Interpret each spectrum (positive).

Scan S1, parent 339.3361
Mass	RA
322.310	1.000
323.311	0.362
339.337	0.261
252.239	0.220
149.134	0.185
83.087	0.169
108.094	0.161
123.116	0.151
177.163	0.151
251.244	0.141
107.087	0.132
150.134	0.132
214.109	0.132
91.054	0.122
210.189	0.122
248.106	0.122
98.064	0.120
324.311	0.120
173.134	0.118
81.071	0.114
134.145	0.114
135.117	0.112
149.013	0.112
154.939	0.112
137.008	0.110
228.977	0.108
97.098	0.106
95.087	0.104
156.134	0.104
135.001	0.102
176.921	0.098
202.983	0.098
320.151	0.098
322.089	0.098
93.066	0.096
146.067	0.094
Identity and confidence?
Ion C21H43N2O+, likely [M+H]+ of C21H42N2O; structure open. Much of the strong signal is not assigned to this ion. Retention time: 6.6 min.

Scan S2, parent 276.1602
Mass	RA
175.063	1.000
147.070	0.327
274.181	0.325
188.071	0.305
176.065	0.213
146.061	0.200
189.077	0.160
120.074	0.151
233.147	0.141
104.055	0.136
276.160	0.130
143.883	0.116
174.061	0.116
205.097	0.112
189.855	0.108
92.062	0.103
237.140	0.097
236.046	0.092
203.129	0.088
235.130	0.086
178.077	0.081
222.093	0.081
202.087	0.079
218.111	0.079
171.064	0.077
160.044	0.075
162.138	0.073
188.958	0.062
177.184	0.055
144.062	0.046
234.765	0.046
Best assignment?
Ion C16H22NO3+, likely [M+H]+ of C16H21NO3; structure open. A better scan would help confirm this. Retention time: 12.1 min.
Peak formulas, by exact mass: 276.160 precursor; 235.130 C14H19O3+; 202.087 C12H12NO2+; 188.071 C11H10NO2+; 146.061 C9H8NO+

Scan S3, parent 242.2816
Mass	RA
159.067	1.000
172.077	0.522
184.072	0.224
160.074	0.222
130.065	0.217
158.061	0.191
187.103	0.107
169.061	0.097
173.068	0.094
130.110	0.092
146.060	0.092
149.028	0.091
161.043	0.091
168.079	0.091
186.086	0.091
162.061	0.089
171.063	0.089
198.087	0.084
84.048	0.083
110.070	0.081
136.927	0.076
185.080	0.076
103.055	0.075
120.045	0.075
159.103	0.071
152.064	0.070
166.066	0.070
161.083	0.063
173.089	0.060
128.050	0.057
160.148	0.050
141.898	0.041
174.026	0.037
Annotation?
Unassigned. Retention time: 5.8 min.

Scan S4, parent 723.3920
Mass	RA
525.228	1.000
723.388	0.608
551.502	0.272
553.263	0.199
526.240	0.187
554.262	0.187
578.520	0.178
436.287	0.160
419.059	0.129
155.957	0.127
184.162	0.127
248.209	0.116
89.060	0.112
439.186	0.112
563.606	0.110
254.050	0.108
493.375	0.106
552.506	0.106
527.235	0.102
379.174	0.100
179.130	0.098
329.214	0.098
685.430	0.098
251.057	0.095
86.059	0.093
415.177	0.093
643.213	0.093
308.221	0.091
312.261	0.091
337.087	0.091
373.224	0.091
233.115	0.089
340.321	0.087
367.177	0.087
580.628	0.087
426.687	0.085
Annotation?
Low-mass fragments fit 89.060 C4H9O2+, 86.059 C4H8NO+. Retention time: 7.6 min.

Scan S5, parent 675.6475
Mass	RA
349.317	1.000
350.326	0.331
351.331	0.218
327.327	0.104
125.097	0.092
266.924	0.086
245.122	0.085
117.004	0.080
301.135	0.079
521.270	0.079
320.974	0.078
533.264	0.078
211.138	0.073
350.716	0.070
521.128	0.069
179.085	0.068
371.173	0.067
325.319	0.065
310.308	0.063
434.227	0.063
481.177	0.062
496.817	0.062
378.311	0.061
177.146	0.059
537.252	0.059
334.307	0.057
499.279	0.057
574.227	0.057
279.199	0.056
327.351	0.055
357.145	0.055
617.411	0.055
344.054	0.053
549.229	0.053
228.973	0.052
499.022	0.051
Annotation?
Ion C40H84N4NaO2+, likely [2M+Na]+ of C20H42N2O; structure open. This ion alone may not settle the call. Retention time: 6.7 min.
Peak formulas, by exact mass: 351.331 C20H44N2NaO+; 349.317 C20H42N2NaO+; 327.327 C21H43O2+; 325.319 C20H41N2O+

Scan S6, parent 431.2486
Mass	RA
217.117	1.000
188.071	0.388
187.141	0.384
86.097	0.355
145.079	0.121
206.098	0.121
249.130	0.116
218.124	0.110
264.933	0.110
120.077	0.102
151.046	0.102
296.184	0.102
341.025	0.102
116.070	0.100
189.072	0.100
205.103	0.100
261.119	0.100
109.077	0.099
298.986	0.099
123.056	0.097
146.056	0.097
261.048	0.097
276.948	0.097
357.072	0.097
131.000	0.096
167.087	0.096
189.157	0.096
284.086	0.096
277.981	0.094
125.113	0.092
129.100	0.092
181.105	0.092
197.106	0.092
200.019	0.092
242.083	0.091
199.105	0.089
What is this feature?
Low-mass fragments fit 116.070 C5H10NO2+, 86.097 C5H12N+. Retention time: 2.2 min.

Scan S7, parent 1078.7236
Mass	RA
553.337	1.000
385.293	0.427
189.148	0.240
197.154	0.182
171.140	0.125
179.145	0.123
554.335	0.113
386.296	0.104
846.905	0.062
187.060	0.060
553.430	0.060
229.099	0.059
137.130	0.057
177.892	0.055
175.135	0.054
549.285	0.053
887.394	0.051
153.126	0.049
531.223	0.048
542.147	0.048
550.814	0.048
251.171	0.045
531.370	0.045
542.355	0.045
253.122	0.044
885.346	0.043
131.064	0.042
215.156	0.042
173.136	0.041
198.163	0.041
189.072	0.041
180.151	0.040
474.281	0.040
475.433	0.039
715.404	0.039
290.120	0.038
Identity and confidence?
Ion formula probably C56H104NO18+. This ion alone may not settle the call. Much of the strong signal is not assigned to this ion. Retention time: 7.9 min.

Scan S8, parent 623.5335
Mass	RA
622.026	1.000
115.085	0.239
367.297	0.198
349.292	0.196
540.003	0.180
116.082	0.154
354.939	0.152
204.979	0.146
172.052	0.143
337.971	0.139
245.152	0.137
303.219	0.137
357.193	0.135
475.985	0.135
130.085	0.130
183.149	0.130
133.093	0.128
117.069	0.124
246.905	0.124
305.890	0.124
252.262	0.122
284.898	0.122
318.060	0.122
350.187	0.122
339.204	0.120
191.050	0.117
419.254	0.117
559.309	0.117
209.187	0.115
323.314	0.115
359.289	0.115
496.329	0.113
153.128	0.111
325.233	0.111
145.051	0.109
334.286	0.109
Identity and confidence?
Low-mass fragments fit 153.128 C10H17O+, 115.085 C5H11N2O+. Retention time: 7.7 min.

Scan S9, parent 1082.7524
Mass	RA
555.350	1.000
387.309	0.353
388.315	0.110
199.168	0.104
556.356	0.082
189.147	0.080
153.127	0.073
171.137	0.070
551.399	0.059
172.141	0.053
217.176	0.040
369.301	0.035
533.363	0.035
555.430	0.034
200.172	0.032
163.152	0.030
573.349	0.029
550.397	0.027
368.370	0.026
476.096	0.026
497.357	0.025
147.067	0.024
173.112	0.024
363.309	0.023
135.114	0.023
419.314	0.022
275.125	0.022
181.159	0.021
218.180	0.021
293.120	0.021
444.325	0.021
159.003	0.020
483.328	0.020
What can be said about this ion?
Ion formula probably C56H108NO18+. This ion alone may not settle the call. Much of the strong signal is not assigned to this ion. Retention time: 8.2 min.

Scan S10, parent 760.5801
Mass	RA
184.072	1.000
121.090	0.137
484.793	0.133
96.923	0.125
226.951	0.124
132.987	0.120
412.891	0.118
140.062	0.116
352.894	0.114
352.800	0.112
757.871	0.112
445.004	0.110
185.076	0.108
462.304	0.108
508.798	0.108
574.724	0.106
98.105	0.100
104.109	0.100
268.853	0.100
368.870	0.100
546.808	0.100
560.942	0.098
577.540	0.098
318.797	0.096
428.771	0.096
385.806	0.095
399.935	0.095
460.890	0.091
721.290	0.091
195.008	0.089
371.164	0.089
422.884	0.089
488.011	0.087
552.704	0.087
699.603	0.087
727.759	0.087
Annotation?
A weak lead: PC 34:1, C42H82NO8P, [M+H]+. Much of the strong signal is not assigned to this ion. Retention time: 13.3 min.

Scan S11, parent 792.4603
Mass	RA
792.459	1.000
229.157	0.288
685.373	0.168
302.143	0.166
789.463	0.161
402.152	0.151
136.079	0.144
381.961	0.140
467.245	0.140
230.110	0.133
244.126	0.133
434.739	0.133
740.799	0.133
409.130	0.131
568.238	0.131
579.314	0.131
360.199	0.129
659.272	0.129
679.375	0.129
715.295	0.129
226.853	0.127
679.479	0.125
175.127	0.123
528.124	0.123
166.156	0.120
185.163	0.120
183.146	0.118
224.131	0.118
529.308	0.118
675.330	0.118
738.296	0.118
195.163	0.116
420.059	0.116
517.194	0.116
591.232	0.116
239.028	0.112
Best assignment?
Ion C40H63N7NaO8+, likely [M+Na]+ of C40H63N7O8; structure open. This ion alone may not settle the call. Retention time: 4.5 min.
Peak formulas, by exact mass: 792.459 precursor; 675.330 C35H48N4NaO8+; 517.194 C27H30N2NaO7+; 185.163 C10H21N2O+; 183.146 C8H20N2NaO+; 166.156 C9H21NNa+

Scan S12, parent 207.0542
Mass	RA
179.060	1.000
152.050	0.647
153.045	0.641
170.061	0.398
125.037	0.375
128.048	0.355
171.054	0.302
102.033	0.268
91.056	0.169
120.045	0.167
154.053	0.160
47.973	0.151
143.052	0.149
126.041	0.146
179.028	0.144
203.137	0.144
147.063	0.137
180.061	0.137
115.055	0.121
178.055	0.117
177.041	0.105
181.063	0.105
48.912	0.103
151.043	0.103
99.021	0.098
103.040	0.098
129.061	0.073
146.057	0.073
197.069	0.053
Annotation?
Ion formula probably C13H7N2O+. Retention time: 4.8 min.

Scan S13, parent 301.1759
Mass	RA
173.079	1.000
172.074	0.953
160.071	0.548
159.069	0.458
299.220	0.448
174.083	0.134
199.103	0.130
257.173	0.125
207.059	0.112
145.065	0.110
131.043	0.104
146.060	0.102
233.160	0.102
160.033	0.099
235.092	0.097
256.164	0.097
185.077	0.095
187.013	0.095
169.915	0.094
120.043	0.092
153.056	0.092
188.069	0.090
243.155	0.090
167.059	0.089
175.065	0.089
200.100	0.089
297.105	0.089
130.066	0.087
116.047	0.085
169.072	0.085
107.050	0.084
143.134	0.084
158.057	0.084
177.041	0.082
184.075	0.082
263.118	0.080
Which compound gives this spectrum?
Ion formula probably C17H26NaO3+. This ion alone may not settle the call. Much of the strong signal is not assigned to this ion. Retention time: 6.5 min.

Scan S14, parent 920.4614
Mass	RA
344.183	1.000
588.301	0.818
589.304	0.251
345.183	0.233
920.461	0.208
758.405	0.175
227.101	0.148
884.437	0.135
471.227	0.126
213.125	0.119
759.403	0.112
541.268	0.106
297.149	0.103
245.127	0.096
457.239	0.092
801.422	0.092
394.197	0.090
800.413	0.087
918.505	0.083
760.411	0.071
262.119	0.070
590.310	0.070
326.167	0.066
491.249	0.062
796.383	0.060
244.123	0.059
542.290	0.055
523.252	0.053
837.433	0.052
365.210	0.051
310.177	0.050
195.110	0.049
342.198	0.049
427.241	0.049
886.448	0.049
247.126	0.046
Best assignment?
Mass differences fit 2 H2O to 884.437, C6H10O5 to 758.405. Retention time: 4.1 min.

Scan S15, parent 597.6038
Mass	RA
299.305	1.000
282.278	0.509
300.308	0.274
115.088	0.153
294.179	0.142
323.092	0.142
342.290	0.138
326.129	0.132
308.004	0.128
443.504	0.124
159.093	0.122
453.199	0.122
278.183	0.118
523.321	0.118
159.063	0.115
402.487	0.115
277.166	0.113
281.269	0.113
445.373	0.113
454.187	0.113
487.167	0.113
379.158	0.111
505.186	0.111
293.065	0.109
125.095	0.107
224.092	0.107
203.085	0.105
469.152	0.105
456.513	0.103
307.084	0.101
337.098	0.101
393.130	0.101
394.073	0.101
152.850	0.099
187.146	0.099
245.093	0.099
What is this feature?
Ion formula probably C36H77N4O2+. This ion alone may not settle the call. Retention time: 6.1 min.

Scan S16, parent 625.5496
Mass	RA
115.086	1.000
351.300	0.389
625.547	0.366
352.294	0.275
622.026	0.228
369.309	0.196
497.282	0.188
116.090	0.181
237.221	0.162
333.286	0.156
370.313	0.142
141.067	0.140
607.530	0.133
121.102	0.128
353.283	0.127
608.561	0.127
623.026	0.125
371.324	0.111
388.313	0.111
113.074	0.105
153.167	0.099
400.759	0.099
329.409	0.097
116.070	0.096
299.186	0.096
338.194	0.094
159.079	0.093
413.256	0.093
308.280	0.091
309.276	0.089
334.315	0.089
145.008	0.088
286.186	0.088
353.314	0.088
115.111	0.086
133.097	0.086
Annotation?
Ion C37H73N2O5+, likely [M+H]+ of C37H72N2O5; structure open. Retention time: 9.9 min.
Possible structures for C37H72N2O5 [M+H]+ (probability): CCCCCCCCCCCCCCCC(=O)OC(CCCCCCCC)CCCCCCC(=O)NC(CCCN)C(=O)O: 18%; CCCCCCCCCCCCCCCC(=O)OC(CCCCCCCCCCCCC)CC(=O)NC(CCCN)C(=O)O: 14%; 5-amino-2-(9-decanoyloxydocosanoylamino)pentanoic acid, CCCCCCCCCCCCCC(CCCCCCCC(=O)NC(CCCN)C(=O)O)OC(=O)CCCCCCCCC: 3%; CCCCCCCCCCCCCCCC(=O)OC(CCCCCCCCCCCCCC)C(=O)NC(CCCN)C(=O)O: 3%; not listed: 62%
Peak formulas, by exact mass: 625.547 precursor; 371.324 C21H43N2O3+; 369.309 C21H41N2O3+; 353.314 C21H41N2O2+; 351.300 C21H39N2O2+; 309.276 C20H37O2+; 299.186 C16H27O5+; 237.221 C16H29O+; 141.067 C6H9N2O2+; 133.097 C5H13N2O2+; 121.102 C9H13+; 116.070 C5H10NO2+; 115.111 C7H15O+; 115.086 C5H11N2O+

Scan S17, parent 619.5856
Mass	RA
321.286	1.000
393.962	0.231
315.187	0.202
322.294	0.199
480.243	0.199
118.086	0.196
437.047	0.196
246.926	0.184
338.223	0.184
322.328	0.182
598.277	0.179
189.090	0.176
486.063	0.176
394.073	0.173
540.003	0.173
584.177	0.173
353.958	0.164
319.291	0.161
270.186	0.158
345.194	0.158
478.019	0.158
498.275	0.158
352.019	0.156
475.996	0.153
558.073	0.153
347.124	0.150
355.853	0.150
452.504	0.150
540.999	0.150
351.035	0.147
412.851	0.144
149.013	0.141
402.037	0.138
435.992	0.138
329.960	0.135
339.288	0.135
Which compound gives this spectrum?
Ion formula probably C36H76N4NaO2+. This ion alone may not settle the call. Much of the strong signal is not assigned to this ion. Retention time: 6.1 min.

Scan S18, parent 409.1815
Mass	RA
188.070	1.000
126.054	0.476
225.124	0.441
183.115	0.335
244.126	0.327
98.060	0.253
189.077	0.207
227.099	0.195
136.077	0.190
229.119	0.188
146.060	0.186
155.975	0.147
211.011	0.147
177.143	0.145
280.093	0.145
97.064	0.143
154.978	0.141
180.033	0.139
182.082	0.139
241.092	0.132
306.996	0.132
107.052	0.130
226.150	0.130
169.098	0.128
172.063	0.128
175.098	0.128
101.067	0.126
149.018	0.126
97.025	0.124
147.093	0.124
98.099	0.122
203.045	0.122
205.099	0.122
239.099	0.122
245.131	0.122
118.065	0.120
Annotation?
Ion formula probably C19H30NaO8+. The call may need more than this one scan. Much of the strong signal is not assigned to this ion. Retention time: 2.2 min.

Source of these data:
Organism or sample type: Pseudomonas aeruginosa
Instrument: maXis
Preparation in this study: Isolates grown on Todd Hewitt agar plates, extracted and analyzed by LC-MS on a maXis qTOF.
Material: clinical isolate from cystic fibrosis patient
Medium: Todd Hewitt agar
Title: CF Strains Todd Hewitt Agar
Repository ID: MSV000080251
